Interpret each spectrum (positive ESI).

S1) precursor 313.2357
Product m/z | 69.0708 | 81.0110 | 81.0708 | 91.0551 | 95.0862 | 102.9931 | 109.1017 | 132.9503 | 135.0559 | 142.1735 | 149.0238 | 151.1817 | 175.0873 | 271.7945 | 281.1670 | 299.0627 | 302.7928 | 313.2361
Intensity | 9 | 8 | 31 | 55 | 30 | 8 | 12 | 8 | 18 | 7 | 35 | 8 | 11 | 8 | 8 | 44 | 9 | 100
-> Reads as siloxane background ion. A better scan would help confirm this. tR 924 s.

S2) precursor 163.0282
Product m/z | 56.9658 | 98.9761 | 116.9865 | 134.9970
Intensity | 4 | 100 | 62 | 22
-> Reads as inorganic or metal-containing ion. tR 927 s.

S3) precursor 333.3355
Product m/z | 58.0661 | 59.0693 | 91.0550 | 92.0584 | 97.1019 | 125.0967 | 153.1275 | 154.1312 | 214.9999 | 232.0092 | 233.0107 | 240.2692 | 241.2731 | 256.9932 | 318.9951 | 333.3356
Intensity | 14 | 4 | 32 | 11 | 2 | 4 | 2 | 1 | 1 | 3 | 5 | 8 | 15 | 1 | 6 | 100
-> The ion is C23H42N+. The selected precursor is its M+1 isotope peak. tR 933 s.

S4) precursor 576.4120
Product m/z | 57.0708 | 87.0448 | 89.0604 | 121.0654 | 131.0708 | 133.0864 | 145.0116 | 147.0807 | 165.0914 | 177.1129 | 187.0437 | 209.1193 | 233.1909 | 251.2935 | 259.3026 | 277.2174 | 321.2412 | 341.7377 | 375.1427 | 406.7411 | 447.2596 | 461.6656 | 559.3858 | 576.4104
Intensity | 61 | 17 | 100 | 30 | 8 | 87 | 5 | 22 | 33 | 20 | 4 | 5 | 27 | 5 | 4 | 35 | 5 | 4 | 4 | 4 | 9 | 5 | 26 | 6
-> [M+NH4]+ of C30H54O9; best candidate, uncertain: Anapoe-X-114, CC(C)(C)CC(C)(C)c1ccc(OCCOCCOCCOCCOCCOCCOCCOCCO)cc1. tR 938 s.
Ranked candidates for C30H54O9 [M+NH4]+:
  Anapoe-X-114, CC(C)(C)CC(C)(C)c1ccc(OCCOCCOCCOCCOCCOCCOCCOCCO)cc1 (0.53)
  CCCCCCCCc1ccc(OCCOCCOCCOCCOCCOCCOCCOCCO)cc1 (0.11)
  not listed (0.36)
Assigned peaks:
  57.0708 = C4H9+
  87.0448 = C4H7O2+
  89.0604 = C4H9O2+
  121.0654 = C8H9O+
  131.0708 = C6H11O3+
  133.0864 = C6H13O3+
  147.0807 = C10H11O+
  165.0914 = C10H13O2+
  177.1129 = C8H17O4+
  233.1909 = C16H25O+
  277.2174 = C18H29O2+
  447.2596 = C22H39O9+ loss of C8H19N
  559.3858 = C30H55O9+ loss of NH3
  576.4104 = C30H58NO9+ precursor

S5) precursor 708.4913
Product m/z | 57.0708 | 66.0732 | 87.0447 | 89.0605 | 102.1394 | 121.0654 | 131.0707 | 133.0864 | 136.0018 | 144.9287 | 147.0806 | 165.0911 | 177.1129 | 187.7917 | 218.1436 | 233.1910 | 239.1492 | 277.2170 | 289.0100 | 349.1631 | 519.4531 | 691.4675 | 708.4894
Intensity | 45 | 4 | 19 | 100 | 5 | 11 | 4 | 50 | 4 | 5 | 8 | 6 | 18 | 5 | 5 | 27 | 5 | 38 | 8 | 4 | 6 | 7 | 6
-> Likely Octoxynol-11, CC(C)(C)CC(C)(C)c1ccc(OCCOCCOCCOCCOCCOCCOCCOCCOCCOCCOCCO)cc1 (C36H66O12, [M+NH4]+). Class: Benzene and substituted derivatives. tR 940 s.
Ranked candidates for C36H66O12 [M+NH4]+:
  Octoxynol-11, CC(C)(C)CC(C)(C)c1ccc(OCCOCCOCCOCCOCCOCCOCCOCCOCCOCCOCCO)cc1 (0.74)
  CCCCCCCCc1ccc(OCCOCCOCCOCCOCCOCCOCCOCCOCCOCCOCCO)cc1 (0.03)
  not listed (0.23)
Assigned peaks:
  57.0708 = C4H9+ from *C(C)(C)C
  87.0447 = C4H7O2+
  89.0605 = C4H9O2+ from *CCOCCO
  121.0654 = C8H9O+
  131.0707 = C6H11O3+
  133.0864 = C6H13O3+ from *CCOCCOCCO
  147.0806 = C10H11O+
  165.0911 = C10H13O2+
  177.1129 = C8H17O4+ from *CCOCCOCCOCCO
  233.1910 = C16H25O+ from *CCOc1ccc(C(C)(C)CC(C)(C)C)cc1
  239.1492 = C10H23O6+ from *OCCOCCOCCOCCOCCO
  277.2170 = C18H29O2+ from *CCOCCOc1ccc(C(C)(C)CC(C)(C)C)cc1
  691.4675 = C36H67O12+ loss of NH3
  708.4894 = C36H70NO12+ precursor

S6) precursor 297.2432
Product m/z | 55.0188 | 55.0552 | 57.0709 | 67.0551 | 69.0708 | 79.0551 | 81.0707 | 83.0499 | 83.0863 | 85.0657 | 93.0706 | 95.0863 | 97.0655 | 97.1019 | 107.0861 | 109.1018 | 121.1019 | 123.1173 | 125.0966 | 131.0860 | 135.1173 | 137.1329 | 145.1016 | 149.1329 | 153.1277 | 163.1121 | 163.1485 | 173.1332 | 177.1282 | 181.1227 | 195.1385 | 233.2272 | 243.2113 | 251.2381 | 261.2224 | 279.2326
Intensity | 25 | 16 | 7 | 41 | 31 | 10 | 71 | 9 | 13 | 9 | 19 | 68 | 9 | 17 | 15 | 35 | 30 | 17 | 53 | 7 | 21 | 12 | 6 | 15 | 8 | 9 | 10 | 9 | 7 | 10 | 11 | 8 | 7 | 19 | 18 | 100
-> Tentatively the lipid FA 18:2;O (C18H32O3, [M+H]+). tR 942 s.
Assigned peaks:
  55.0188 = C3H3O+
  55.0552 = C4H7+
  57.0709 = C4H9+
  67.0551 = C5H7+
  69.0708 = C5H9+
  79.0551 = C6H7+
  81.0707 = C6H9+
  83.0499 = C5H7O+
  83.0863 = C6H11+
  85.0657 = C5H9O+
  93.0706 = C7H9+
  95.0863 = C7H11+
  97.0655 = C6H9O+
  97.1019 = C7H13+
  107.0861 = C8H11+ loss of C10H22O3
  109.1018 = C8H13+ loss of C10H20O3
  121.1019 = C9H13+ loss of C9H20O3
  123.1173 = C9H15+ loss of C9H18O3
  125.0966 = C8H13O+ loss of C10H20O2
  131.0860 = C10H11+ loss of C8H22O3
  135.1173 = C10H15+ loss of C8H18O3
  137.1329 = C10H17+ loss of C8H16O3
  145.1016 = C11H13+ loss of C7H20O3
  149.1329 = C11H17+ loss of C7H16O3
  153.1277 = C10H17O+ loss of C8H16O2
  163.1121 = C11H15O+ loss of C7H18O2
  163.1485 = C12H19+ loss of C6H14O3
  181.1227 = C11H17O2+ loss of C7H16O
  195.1385 = C12H19O2+ loss of C6H14O
  233.2272 = C17H29+ loss of CH2O2 + H2O
  243.2113 = C18H27+ loss of 3 H2O
  251.2381 = C17H31O+ loss of CH2O2
  261.2224 = C18H29O+ loss of 2 H2O
  279.2326 = C18H31O2+ loss of H2O

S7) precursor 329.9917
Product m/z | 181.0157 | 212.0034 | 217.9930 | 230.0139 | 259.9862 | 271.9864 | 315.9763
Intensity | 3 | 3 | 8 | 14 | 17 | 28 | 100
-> Reads as inorganic or metal-containing ion. tR 944 s.

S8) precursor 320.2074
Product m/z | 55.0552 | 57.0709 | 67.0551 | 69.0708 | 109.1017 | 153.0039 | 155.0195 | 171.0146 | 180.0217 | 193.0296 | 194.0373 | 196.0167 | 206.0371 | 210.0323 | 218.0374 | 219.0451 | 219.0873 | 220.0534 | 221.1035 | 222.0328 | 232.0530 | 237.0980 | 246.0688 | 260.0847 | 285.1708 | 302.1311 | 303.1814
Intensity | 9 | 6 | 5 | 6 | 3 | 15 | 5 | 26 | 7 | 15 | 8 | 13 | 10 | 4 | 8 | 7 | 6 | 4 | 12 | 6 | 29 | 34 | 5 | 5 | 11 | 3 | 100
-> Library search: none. No formula scored well. Precursor loses NH3 to 303.1814, H2O + NH3 to 285.1708. tR 944 s.

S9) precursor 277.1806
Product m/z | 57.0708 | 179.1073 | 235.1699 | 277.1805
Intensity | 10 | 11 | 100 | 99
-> [M+H]+ of C17H24O3; a weak lead is (2,6-ditert-butyl-4-formylphenyl) acetate, CC(=O)Oc1c(C(C)(C)C)cc(C=O)cc1C(C)(C)C or something close to it. tR 952 s.
Ranked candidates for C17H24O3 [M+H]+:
  (2,6-ditert-butyl-4-formylphenyl) acetate, CC(=O)Oc1c(C(C)(C)C)cc(C=O)cc1C(C)(C)C (0.35)
  (2,4-ditert-butyl-6-formylphenyl) acetate, CC(=O)Oc1c(C=O)cc(C(C)(C)C)cc1C(C)(C)C (0.05)
  (3,6-ditert-butyl-2-formylphenyl) acetate, CC(=O)Oc1c(C(C)(C)C)ccc(C(C)(C)C)c1C=O (0.03)
  CC(=O)OC=C1C=C(C(C)(C)C)C(=O)C(C(C)(C)C)=C1 (0.03)
  not listed (0.54)
Assigned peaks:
  57.0708 = C4H9+
  179.1073 = C11H15O2+ loss of C6H10O
  235.1699 = C15H23O2+ loss of C2H2O
  277.1805 = C17H25O3+ precursor

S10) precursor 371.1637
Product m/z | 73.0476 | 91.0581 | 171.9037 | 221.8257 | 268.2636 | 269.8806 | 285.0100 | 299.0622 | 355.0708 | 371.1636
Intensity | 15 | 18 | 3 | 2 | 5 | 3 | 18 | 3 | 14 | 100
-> Reads as siloxane background ion. tR 953 s.

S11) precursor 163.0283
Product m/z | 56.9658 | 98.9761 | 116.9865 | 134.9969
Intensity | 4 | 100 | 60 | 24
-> Reads as inorganic or metal-containing ion. tR 954 s.

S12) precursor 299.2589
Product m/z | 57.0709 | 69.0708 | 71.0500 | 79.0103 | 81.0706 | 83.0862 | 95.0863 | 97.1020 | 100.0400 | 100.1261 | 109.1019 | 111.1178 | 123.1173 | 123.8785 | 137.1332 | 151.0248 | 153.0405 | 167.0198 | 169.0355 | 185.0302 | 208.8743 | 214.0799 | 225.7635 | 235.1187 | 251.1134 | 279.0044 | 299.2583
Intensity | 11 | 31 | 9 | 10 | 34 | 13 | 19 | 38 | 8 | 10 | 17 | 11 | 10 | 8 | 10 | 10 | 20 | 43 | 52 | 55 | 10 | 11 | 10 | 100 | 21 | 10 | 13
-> Ion formula probably C18H35O3+. tR 960 s.

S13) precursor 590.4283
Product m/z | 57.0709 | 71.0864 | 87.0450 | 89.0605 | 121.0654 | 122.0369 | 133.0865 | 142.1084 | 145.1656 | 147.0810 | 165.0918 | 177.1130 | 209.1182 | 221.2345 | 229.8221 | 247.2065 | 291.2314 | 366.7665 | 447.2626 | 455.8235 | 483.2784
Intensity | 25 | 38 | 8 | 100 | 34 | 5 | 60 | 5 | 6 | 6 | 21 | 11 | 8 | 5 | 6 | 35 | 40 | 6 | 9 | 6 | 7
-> [M+NH4]+ of C31H56O9; a weak lead is CCCCCCCCCc1ccc(OCCOCCOCCOCCOCCOCCOCCOCCO)cc1 or something close to it. Class: Phenol ethers. tR 961 s.
Ranked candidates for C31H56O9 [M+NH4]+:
  CCCCCCCCCc1ccc(OCCOCCOCCOCCOCCOCCOCCOCCO)cc1 (0.42)
  CCCCCCC(C)(C)c1ccc(OCCOCCOCCOCCOCCOCCOCCOCCO)cc1 (0.07)
  CCC(C)CCC(CC)c1ccc(OCCOCCOCCOCCOCCOCCOCCOCCO)cc1 (0.03)
  not listed (0.48)
Assigned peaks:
  57.0709 = C4H9+
  71.0864 = C5H11+
  87.0450 = C4H7O2+
  121.0654 = C8H9O+
  147.0810 = C10H11O+
  165.0918 = C10H13O2+
  209.1182 = C12H17O3+
  247.2065 = C17H27O+

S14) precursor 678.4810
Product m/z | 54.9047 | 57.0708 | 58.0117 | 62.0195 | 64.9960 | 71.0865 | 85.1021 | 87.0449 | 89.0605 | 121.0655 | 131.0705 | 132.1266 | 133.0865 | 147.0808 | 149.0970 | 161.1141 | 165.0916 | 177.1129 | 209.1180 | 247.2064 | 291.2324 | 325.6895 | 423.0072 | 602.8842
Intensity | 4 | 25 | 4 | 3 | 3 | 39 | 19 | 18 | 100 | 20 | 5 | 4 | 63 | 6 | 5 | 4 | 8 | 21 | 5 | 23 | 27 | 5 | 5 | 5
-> [M+NH4]+ of C35H64O11; a weak lead is CC(C)CCCCCCc1ccc(OCCOCCOCCOCCOCCOCCOCCOCCOCCOCCO)cc1 or something close to it. Class: Phenol ethers. tR 961 s.
Ranked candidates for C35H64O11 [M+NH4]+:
  CCCCCCCCCc1ccc(OCCOCCOCCOCCOCCOCCOCCOCCOCCOCCO)cc1 (0.29)
  CCCCCCC(C)(C)c1ccc(OCCOCCOCCOCCOCCOCCOCCOCCOCCOCCO)cc1 (0.14)
  CC(C)C(C)CC(C)(C)c1ccc(OCCOCCOCCOCCOCCOCCOCCOCCOCCOCCO)cc1 (0.06)
  CC(C)CCCCCCc1ccc(OCCOCCOCCOCCOCCOCCOCCOCCOCCOCCO)cc1 (0.03)
  not listed (0.48)
Assigned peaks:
  57.0708 = C4H9+
  71.0865 = C5H11+
  85.1021 = C6H13+
  87.0449 = C4H7O2+
  89.0605 = C4H9O2+
  121.0655 = C8H9O+
  131.0705 = C6H11O3+
  133.0865 = C6H13O3+
  147.0808 = C10H11O+
  149.0970 = C10H13O+
  165.0916 = C10H13O2+
  177.1129 = C8H17O4+
  209.1180 = C12H17O3+
  247.2064 = C17H27O+
  291.2324 = C19H31O2+

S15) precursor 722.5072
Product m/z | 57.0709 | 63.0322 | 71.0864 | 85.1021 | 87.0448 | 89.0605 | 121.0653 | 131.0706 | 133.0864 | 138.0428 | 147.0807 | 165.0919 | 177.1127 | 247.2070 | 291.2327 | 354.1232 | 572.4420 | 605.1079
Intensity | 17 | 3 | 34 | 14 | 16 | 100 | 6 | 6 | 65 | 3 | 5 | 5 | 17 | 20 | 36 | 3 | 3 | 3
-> [M+NH4]+ of C37H68O12; a weak lead is CCCCCCCCCc1ccc(OCCOCCOCCOCCOCCOCCOCCOCCOCCOCCOCCO)cc1 or something close to it. tR 961 s.
Ranked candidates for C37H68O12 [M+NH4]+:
  CCCCCCCCCc1ccc(OCCOCCOCCOCCOCCOCCOCCOCCOCCOCCOCCO)cc1 (0.35)
  CCCCCCC(C)(C)c1ccc(OCCOCCOCCOCCOCCOCCOCCOCCOCCOCCOCCO)cc1 (0.11)
  CCC(C)CCC(CC)c1ccc(OCCOCCOCCOCCOCCOCCOCCOCCOCCOCCOCCO)cc1 (0.06)
  not listed (0.48)
Assigned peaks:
  57.0709 = C4H9+
  71.0864 = C5H11+
  85.1021 = C6H13+
  87.0448 = C4H7O2+
  89.0605 = C4H9O2+
  121.0653 = C8H9O+
  131.0706 = C6H11O3+
  133.0864 = C6H13O3+
  147.0807 = C10H11O+
  165.0919 = C10H13O2+
  177.1127 = C8H17O4+
  247.2070 = C17H27O+
  291.2327 = C19H31O2+

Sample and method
Sample origin: Pseudomonas putida
Instrument: Q Exactive
Preparation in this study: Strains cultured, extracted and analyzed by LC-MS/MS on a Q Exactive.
Sample metadata: strain: NA-1
Dataset: Tiny Earth JGI strains Batch 1
Tags: Tiny Earth, JGI, Antibiotic Discovery
MassIVE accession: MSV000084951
